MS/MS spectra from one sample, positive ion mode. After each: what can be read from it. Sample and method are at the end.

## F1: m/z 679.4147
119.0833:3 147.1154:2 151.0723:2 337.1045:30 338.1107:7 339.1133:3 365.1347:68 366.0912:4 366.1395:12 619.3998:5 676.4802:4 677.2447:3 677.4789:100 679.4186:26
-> Ion formula probably C39H60NaO8+. This scan alone may not settle the call. RT = 7.1 min

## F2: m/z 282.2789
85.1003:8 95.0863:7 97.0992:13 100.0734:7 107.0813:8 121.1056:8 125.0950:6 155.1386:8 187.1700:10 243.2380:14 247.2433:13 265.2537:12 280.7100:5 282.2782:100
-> Ion formula probably C18H36NO+. RT = 7.1 min

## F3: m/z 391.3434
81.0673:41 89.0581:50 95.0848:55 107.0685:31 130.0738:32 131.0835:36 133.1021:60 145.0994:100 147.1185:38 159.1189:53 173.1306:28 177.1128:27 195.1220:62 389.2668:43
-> By mass alone: 173.1306 C13H17+, 145.0994 C11H13+, 95.0848 C7H11+. RT = 7.1 min

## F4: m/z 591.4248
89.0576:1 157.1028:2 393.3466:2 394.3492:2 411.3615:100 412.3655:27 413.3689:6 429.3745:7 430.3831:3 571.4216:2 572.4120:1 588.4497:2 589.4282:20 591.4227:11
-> Ion formula probably C35H59O7+. This scan alone may not settle the call. RT = 7.1 min

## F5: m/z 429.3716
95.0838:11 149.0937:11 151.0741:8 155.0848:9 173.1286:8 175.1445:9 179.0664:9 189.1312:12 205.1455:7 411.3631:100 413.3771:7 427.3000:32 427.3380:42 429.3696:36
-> Ion formula probably C29H49O2+. RT = 7.1 min

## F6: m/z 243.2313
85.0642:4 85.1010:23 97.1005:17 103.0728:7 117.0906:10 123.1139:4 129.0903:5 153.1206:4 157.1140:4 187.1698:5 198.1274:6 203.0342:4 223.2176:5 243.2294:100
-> Tentatively the lipid FA 15:0 (C15H30O2, [M+H]+). RT = 7.1 min

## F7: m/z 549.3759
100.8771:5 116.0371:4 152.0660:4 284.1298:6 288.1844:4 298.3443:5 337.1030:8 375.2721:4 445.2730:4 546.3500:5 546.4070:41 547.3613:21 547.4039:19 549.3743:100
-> Ion formula probably C32H53O7+. This scan alone may not settle the call. RT = 7.1 min

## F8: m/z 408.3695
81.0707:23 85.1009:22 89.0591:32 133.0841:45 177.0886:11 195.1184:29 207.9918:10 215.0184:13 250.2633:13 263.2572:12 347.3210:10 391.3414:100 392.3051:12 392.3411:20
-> Ion formula probably C22H50NO5+. This scan alone may not settle the call. RT = 7.1 min

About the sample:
Organism: Homo sapiens
Instrument: maXis
Sample metadata: material: feces
Project: Danone fermentation study
Tags: fecal, fermentation, fermented foods
Accession: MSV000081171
